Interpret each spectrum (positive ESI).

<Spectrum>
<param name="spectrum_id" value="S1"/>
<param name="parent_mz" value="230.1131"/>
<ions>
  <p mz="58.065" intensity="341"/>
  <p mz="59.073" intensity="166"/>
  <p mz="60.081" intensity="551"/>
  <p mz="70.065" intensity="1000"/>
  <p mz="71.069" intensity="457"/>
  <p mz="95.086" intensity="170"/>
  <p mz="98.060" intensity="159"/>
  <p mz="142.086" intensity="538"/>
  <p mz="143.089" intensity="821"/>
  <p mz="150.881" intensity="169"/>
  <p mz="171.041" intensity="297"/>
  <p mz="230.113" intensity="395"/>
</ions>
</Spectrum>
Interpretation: Best ion formula, uncertain: C9H16N3O4+. This spectrum alone may not be enough to confirm it. The spectrum may be mixed. Observed at 402 s. Collision energy 50.
Peak formulas, by exact mass: m/z 230.113 C9H16N3O4+ precursor; m/z 142.086 C7H12NO2+; m/z 98.060 C5H8NO+; m/z 95.086 C7H11+; m/z 70.065 C4H8N+; m/z 60.081 C3H10N+; m/z 58.065 C3H8N+

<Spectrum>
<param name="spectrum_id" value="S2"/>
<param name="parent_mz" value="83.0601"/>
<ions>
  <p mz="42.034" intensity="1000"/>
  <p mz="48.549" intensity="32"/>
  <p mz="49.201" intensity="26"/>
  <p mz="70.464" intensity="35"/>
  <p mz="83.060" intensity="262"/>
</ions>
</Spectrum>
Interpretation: Ion formula C4H7N2+; adduct and structure open. A better scan would help confirm this. Observed at 403 s. Collision energy 50.
Peak formulas, by exact mass: m/z 83.060 C4H7N2+ precursor; m/z 42.034 C2H4N+

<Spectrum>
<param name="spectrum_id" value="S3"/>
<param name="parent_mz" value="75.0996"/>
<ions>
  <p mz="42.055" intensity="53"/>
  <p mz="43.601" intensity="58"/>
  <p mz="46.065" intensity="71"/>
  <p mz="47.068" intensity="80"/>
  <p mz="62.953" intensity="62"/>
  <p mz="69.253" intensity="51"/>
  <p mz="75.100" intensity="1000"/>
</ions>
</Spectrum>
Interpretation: Ion formula C4H12N+; adduct and structure open. What was isolated is the M+1 isotope of that ion. Observed at 403 s. Collision energy 50.

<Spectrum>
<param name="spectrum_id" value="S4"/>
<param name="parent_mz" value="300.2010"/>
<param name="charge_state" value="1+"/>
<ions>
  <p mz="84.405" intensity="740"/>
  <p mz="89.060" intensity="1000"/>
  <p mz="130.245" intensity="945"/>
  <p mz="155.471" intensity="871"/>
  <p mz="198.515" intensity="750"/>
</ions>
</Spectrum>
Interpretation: Best ion formula, uncertain: C12H30NO7+. This ion alone may not settle the call. Much of the strong signal is not assigned to this ion. Observed at 403 s. Collision energy 50.

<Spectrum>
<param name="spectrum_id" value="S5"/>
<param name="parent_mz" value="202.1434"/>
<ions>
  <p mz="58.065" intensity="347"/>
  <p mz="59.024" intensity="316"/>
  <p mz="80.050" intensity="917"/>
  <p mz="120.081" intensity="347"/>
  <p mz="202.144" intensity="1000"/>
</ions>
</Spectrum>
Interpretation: C10H20NO3+; most likely C10H19NO3 as [M+H]+. No structure assigned. The spectrum may be mixed. Observed at 403 s. Collision energy 50.
Peak formulas, by exact mass: m/z 202.144 C10H20NO3+ precursor; m/z 120.081 C8H10N+; m/z 80.050 C5H6N+; m/z 58.065 C3H8N+

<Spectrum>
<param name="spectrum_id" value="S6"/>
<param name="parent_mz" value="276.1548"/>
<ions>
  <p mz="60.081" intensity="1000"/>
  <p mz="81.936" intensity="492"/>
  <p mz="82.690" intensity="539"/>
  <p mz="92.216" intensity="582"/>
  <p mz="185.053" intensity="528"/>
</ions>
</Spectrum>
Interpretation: Ion formula C11H22N3O5+; adduct and structure open. A better scan would help confirm this. Much of the strong signal is not assigned to this ion. Observed at 403 s. Collision energy 50.

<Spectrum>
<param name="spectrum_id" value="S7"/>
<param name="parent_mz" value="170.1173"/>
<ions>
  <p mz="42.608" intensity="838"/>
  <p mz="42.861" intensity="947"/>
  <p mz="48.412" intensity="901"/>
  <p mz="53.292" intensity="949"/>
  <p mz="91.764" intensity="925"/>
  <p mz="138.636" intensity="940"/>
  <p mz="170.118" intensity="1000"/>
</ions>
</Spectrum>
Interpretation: Ion formula C9H16NO2+; adduct and structure open. A better scan would help confirm this. Much of the strong signal is not assigned to this ion. Observed at 403 s. Collision energy 50.

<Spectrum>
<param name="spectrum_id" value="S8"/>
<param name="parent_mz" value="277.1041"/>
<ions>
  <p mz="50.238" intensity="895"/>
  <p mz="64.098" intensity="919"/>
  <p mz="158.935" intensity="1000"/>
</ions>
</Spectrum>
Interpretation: Best ion formula, uncertain: C10H22KO6+. This ion alone may not settle the call. Much of the strong signal is not assigned to this ion. Observed at 403 s. Collision energy 50.

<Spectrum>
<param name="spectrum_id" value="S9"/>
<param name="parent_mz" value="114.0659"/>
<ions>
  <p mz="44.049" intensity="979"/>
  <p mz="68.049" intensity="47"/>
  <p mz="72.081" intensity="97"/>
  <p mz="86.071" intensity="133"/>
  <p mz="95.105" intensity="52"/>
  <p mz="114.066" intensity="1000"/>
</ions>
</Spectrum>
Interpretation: [M+H]+ of C4H7N3O, probably Creatinine, CN1CC(=O)NC1=N. Likely class: Carboxylic acids and derivatives. Observed at 404 s. Collision energy 50.
Ranked candidates for C4H7N3O [M+H]+: Creatinine, CN1CC(=O)NC1=N: 86%; something else: 14%
Peak formulas, by exact mass: m/z 114.066 C4H8N3O+ precursor; m/z 86.071 C3H8N3+; m/z 44.049 C2H6N+

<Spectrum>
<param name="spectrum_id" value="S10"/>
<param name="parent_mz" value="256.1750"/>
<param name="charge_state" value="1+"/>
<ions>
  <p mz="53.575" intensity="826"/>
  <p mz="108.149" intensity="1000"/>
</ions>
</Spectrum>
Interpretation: Best ion formula, uncertain: C10H26NO6+. This ion alone may not settle the call. Much of the strong signal is not assigned to this ion. Observed at 404 s. Collision energy 50.

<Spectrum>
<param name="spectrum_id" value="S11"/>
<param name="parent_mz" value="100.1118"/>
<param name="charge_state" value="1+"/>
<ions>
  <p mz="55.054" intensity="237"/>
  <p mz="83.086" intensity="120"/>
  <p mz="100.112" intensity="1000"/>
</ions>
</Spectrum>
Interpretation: Ion formula C6H14N+; adduct and structure open. Observed at 404 s. Collision energy 50.
Peak formulas, by exact mass: m/z 100.112 C6H14N+ precursor; m/z 83.086 C6H11+; m/z 55.054 C4H7+

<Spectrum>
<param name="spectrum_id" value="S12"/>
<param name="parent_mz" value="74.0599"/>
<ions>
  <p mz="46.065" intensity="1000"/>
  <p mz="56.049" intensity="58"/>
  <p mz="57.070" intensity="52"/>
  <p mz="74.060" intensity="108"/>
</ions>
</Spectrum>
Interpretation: C3H8NO+; most likely C3H7NO as [M+H]+. No structure assigned. The spectrum may be mixed. Observed at 404 s. Collision energy 50.
Ranked candidates for C3H7NO [M+H]+: Dimethylformamide, CN(C)C=O: 49%; N-Methylacetamide, CNC(C)=O: 11%; something else: 40%
Peak formulas, by exact mass: m/z 74.060 C3H8NO+ precursor; m/z 56.049 C3H6N+; m/z 46.065 C2H8N+

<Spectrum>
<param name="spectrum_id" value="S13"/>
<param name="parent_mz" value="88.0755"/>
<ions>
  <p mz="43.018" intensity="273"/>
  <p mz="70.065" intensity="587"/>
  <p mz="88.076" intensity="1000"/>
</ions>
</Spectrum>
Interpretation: C4H10NO+; most likely C4H9NO as [M+H]+. No structure assigned. Observed at 405 s. Collision energy 50.
Ranked candidates for C4H9NO [M+H]+: Dimethylacetamide, CC(=O)N(C)C: 12%; 3-aminobutan-2-one, CC(=O)C(C)N: 7%; pyrrolidin-3-ol, OC1CCNC1: 4%; 2-(1-Aziridinyl)ethanol, OCCN1CC1: 3%; something else: 74%
Peak formulas, by exact mass: m/z 88.076 C4H10NO+ precursor; m/z 70.065 C4H8N+; m/z 43.018 C2H3O+

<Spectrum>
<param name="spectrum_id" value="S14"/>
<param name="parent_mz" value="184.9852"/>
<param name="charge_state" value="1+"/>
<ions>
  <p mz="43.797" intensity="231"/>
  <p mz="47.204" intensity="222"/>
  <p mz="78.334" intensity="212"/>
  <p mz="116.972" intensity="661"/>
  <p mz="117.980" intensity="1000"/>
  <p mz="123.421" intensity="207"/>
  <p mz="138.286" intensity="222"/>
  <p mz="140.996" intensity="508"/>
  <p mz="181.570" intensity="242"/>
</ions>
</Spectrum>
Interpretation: Likely inorganic or metal-containing ion. A better scan would help confirm this. Observed at 405 s. Collision energy 50.

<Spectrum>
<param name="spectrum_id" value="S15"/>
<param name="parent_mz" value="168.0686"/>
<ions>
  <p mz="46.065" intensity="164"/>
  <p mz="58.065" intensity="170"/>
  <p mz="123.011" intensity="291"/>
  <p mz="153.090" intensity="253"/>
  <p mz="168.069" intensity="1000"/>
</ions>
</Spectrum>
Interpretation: [M+H]+ of C5H13NO3S, probably 3-(dimethylamino)propane-1-sulfonic acid, CN(C)CCCS(=O)(=O)O. Likely class: Organic sulfonic acids and derivatives. Observed at 405 s. Collision energy 50.
Ranked candidates for C5H13NO3S [M+H]+: 3-(dimethylamino)propane-1-sulfonic acid, CN(C)CCCS(=O)(=O)O: 77%; something else: 23%
Peak formulas, by exact mass: m/z 168.069 C5H14NO3S+ precursor; m/z 123.011 C3H7O3S+; m/z 58.065 C3H8N+ dimethyliminium; m/z 46.065 C2H8N+

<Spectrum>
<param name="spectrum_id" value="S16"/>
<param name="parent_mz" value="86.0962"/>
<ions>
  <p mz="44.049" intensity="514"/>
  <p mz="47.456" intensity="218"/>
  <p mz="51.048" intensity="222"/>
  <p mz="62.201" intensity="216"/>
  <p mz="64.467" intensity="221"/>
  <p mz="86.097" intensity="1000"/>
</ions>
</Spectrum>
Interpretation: Ion formula C5H12N+; adduct and structure open. A better scan would help confirm this. Observed at 405 s. Collision energy 50.

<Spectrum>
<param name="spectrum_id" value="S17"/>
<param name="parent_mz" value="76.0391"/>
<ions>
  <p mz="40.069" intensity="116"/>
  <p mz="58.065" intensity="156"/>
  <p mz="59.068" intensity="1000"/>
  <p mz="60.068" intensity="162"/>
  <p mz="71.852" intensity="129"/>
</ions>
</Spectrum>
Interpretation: Best ion formula, uncertain: C2H6NO2+. Much of the strong signal is not assigned to this ion. The spectrum may be mixed. Observed at 405 s. Collision energy 50.

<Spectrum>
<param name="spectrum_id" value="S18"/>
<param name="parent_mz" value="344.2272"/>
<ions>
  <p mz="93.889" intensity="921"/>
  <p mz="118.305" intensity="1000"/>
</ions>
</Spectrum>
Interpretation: Best ion formula, uncertain: C14H34NO8+. A better scan would help confirm this. Much of the strong signal is not assigned to this ion. Observed at 405 s. Collision energy 50.

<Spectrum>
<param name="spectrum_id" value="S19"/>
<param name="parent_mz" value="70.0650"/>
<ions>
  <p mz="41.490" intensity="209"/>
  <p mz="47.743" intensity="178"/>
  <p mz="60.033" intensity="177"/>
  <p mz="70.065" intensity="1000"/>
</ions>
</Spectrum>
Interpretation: Ion formula C4H8N+; adduct and structure open. This ion alone may not settle the call. Observed at 405 s. Collision energy 50.

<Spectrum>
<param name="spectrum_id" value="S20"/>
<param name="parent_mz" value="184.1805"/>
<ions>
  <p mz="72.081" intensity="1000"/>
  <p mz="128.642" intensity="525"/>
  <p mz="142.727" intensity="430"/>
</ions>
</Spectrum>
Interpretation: Ion formula C10H22N3+; adduct and structure open. A better scan would help confirm this. Observed at 405 s. Collision energy 50.
Peak formulas, by exact mass: m/z 72.081 C4H10N+

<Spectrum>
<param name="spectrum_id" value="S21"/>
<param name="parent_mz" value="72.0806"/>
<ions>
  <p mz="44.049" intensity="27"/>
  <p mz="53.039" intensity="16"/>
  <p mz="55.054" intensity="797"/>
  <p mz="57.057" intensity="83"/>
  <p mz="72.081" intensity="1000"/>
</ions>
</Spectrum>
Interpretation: Ion formula C4H10N+; adduct and structure open. Observed at 405 s. Collision energy 50.
Peak formulas, by exact mass: m/z 72.081 C4H10N+ precursor; m/z 55.054 C4H7+

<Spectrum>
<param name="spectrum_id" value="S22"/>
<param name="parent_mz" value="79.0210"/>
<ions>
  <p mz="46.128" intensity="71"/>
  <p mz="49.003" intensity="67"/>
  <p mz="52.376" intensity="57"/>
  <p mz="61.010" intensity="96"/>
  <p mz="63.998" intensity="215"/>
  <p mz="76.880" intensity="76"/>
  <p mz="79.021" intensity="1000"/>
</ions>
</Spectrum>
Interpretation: [M+H]+ of C2H6OS; probably Dimethyl sulfoxide, C[S+](C)[O-] or a near isomer. Observed at 406 s. Collision energy 50.
Ranked candidates for C2H6OS [M+H]+: Dimethyl sulfoxide, C[S+](C)[O-]: 48%; 2-Mercaptoethanol, OCCS: 15%; something else: 37%
Peak formulas, by exact mass: m/z 79.021 C2H7OS+ precursor; m/z 61.010 C2H5S+

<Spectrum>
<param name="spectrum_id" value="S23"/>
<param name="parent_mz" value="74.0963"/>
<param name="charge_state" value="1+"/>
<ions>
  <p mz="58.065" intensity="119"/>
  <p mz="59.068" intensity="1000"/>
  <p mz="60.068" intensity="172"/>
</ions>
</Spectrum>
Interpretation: Best ion formula, uncertain: C4H12N+. Much of the strong signal is not assigned to this ion. Observed at 406 s. Collision energy 50.

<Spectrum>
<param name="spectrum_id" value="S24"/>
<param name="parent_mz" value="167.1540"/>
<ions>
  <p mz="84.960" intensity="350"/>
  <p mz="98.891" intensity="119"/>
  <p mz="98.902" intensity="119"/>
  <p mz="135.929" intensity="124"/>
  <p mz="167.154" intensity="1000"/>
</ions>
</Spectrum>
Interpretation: Best ion formula, uncertain: C10H19N2+. Observed at 406 s. Collision energy 50.

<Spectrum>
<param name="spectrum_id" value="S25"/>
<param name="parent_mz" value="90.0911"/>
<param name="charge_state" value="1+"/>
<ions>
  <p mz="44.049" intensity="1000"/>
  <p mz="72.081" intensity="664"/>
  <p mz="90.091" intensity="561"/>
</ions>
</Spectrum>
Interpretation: C4H12NO+; most likely C4H11NO as [M+H]+. No structure assigned. The spectrum may be mixed. Observed at 406 s. Collision energy 50.
Ranked candidates for C4H11NO [M+H]+: Dimethylethanolamine, CN(C)CCO: 33%; 2-(ethylamino)ethanol, CCNCCO: 27%; something else: 40%
Peak formulas, by exact mass: m/z 90.091 C4H12NO+ precursor; m/z 72.081 C4H10N+; m/z 44.049 C2H6N+

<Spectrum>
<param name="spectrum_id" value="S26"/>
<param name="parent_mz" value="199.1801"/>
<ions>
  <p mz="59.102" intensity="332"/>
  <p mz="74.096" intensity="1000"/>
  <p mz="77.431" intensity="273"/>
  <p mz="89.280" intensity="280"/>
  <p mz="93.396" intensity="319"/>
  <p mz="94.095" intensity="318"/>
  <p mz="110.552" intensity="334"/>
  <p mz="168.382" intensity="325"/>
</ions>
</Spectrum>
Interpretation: Ion formula C11H23N2O+; adduct and structure open. A better scan would help confirm this. Much of the strong signal is not assigned to this ion. Observed at 406 s. Collision energy 50.

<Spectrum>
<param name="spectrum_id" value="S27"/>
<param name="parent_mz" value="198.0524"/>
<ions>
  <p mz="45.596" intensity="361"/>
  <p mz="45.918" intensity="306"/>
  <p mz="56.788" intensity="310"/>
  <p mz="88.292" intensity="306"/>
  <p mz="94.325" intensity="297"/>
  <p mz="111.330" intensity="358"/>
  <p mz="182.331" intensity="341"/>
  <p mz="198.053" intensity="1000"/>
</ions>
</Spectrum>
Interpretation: Ion formula C7H13KNO3+; adduct and structure open. This ion alone may not settle the call. Much of the strong signal is not assigned to this ion. Observed at 406 s. Collision energy 50.

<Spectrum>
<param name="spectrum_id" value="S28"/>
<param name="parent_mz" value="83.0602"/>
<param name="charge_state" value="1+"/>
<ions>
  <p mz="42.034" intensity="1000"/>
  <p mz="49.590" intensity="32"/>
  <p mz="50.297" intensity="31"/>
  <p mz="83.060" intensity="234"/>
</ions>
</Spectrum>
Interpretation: Ion formula C4H7N2+; adduct and structure open. A better scan would help confirm this. Observed at 407 s. Collision energy 50.
Peak formulas, by exact mass: m/z 83.060 C4H7N2+ precursor; m/z 42.034 C2H4N+

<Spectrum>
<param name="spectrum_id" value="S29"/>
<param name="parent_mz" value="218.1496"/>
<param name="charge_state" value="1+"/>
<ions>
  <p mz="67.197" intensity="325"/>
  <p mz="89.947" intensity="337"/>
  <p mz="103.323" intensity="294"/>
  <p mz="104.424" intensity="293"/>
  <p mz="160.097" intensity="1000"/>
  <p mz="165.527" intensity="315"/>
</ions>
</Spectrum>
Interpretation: Best ion formula, uncertain: C9H20N3O3+. A better scan would help confirm this. Much of the strong signal is not assigned to this ion. Observed at 407 s. Collision energy 50.

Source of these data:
Acquired on: Thermo Orbitrap Exploris 240
Run type: pooled QC
Run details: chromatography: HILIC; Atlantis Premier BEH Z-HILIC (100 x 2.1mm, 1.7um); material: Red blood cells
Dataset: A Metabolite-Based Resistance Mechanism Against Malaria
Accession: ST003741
